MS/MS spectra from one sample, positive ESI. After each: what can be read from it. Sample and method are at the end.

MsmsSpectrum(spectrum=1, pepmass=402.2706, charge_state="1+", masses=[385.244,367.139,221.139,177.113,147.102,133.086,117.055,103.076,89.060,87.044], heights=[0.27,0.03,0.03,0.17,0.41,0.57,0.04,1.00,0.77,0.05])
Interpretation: Likely COCCOCCOCCOCCOCCOCCOCCOCCO (C17H36O9, [M+NH4]+). Retention 4.2 min.
Peak formulas, by exact mass: 385.244: C17H37O9+ | 177.113: C8H17O4+ | 147.102: C7H15O3+ (piece *CCOCCOCCOC) | 133.086: C6H13O3+ | 103.076: C5H11O2+ (piece *CCOCCOC) | 89.060: C4H9O2+ | 87.044: C4H7O2+
Possible structures for C17H36O9 [M+NH4]+ (probability): COCCOCCOCCOCCOCCOCCOCCOCCO: 0.77 | not listed: 0.23

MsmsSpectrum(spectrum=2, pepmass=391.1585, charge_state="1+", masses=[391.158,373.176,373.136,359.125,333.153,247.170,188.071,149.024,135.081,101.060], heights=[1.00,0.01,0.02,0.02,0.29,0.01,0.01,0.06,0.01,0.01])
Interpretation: C15H28NaO10+; most likely C15H28O10 as [M+Na]+. No structure assigned. Another ion of the same compound would help confirm this. Retention 4.2 min.
Peak formulas, by exact mass: 391.158: precursor | 333.153: C13H26NaO8+ | 149.024: C8H5O3+ | 135.081: C9H11O+ | 101.060: C5H9O2+

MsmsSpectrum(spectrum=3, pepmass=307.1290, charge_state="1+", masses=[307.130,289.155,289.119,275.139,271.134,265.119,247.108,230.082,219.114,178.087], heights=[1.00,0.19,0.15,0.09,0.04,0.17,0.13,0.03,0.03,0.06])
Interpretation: C15H19N2O5+; most likely C15H18N2O5 as [M+H]+. No structure assigned. Retention 4.2 min.
Peak formulas, by exact mass: 307.130: precursor | 289.119: C15H17N2O4+ | 265.119: C13H17N2O4+ | 247.108: C13H15N2O3+ | 230.082: C13H12NO3+ | 219.114: C12H15N2O2+ | 178.087: C10H12NO2+

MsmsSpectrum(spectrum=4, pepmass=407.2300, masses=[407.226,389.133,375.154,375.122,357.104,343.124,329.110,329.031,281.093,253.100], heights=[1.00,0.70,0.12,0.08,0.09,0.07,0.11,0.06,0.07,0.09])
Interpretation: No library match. No formula scored well. Retention 4.2 min.

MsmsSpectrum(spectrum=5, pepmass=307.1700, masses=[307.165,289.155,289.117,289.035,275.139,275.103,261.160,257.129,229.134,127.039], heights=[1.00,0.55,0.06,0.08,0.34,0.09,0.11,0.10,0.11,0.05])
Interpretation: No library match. No formula scored well. Retention 4.2 min.

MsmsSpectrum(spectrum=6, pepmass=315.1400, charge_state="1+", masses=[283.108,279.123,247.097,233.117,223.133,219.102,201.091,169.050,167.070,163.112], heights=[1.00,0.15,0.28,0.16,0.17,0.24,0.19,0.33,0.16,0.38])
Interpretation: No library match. No formula scored well. By mass alone: 163.112 C11H15O+. Retention 4.3 min.

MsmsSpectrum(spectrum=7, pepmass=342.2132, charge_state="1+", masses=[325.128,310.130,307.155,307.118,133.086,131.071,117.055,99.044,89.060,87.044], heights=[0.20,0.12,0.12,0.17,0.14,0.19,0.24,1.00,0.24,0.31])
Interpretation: C14H32NO8+; most likely C14H28O8 as [M+NH4]+. No structure assigned. This scan alone may not settle the call. Retention 4.2 min.
Peak formulas, by exact mass: 133.086: C6H13O3+ | 131.071: C6H11O3+ | 117.055: C5H9O3+ | 99.044: C5H7O2+ | 89.060: C4H9O2+ | 87.044: C4H7O2+

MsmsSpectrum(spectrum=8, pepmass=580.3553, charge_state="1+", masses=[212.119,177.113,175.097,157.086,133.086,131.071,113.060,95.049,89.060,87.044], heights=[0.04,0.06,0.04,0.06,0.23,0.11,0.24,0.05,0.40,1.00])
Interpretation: Tentative composition C24H54NO14+. Retention 4.2 min.
Peak formulas, by exact mass: 177.113: C8H17O4+ | 175.097: C8H15O4+ | 157.086: C8H13O3+ | 133.086: C6H13O3+ | 131.071: C6H11O3+ | 113.060: C6H9O2+ | 95.049: C6H7O+ | 89.060: C4H9O2+ | 87.044: C4H7O2+
Possible structures for C24H50O14 [M+NH4]+ (probability): OCCOCCOCCOCCOCCOCCOCCOCCOCCOCCOCCOCCOO: 0.20 | OCCOCCOCCOCCOCCOCCOOCCOCCOCCOCCOCCOCCO: 0.04 | not listed: 0.76

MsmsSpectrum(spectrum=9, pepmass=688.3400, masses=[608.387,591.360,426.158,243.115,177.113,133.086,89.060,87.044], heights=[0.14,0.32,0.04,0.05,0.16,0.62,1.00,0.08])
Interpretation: Tentative composition C26H58NO17S+. Retention 4.2 min.
Peak formulas, by exact mass: 591.360: C26H55O14+ | 177.113: C8H17O4+ | 133.086: C6H13O3+ | 89.060: C4H9O2+ | 87.044: C4H7O2+
Possible structures for C26H54O17S [M+NH4]+ (probability): O=S(=O)(O)OCCOCCOCCOCCOCCOCCOCCOCCOCCOCCOCCOCCOCCO: 0.49 | not listed: 0.51

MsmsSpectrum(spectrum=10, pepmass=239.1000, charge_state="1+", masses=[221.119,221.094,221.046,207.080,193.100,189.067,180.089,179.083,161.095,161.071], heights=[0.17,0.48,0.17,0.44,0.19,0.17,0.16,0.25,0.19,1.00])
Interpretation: C11H15N2O4+; most likely C11H14N2O4 as [M+H]+. No structure assigned. Retention 4.2 min.
Peak formulas, by exact mass: 189.067: C10H9N2O2+ | 180.089: C9H12N2O2+• | 161.071: C9H9N2O+

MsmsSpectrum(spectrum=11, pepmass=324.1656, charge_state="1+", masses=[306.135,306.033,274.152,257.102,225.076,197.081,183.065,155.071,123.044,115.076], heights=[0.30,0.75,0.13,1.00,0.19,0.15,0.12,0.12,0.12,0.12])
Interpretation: The ion is C13H26NO8+. This scan alone may not settle the call. Retention 4.1 min.

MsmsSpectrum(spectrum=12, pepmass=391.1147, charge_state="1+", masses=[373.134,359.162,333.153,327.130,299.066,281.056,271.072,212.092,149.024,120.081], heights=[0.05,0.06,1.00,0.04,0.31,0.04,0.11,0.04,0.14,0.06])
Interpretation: The ion is C18H19N2O8+. This scan alone may not settle the call. Retention 4.1 min.

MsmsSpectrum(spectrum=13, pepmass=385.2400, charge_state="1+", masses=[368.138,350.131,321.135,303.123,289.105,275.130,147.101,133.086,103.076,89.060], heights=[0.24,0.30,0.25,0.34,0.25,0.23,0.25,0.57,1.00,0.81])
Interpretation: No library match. No formula scored well. By mass alone: 147.101 C7H15O3+, 133.086 C6H13O3+, 103.076 C5H11O2+, 89.060 C4H9O2+. Retention 4.2 min.

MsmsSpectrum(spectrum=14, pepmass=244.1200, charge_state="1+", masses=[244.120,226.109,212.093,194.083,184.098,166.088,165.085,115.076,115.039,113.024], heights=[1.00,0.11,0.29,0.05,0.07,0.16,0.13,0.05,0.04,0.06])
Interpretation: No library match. No formula scored well. Neutral losses: H2O to 226.109, CH4O to 212.093, C2H4O2 to 184.098. By mass alone: 115.076 C6H11O2+, 115.039 C5H7O3+, 113.024 C5H5O3+. Retention 4.2 min.

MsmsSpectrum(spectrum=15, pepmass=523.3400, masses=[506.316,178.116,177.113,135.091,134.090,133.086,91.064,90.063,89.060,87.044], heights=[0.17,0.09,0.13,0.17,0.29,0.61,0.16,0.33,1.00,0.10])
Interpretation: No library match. No formula scored well. By mass alone: 133.086 C6H13O3+, 89.060 C4H9O2+, 87.044 C4H7O2+. Retention 4.3 min.

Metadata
Source given for the study: environmental samples
Instrument: Q Exactive
Sample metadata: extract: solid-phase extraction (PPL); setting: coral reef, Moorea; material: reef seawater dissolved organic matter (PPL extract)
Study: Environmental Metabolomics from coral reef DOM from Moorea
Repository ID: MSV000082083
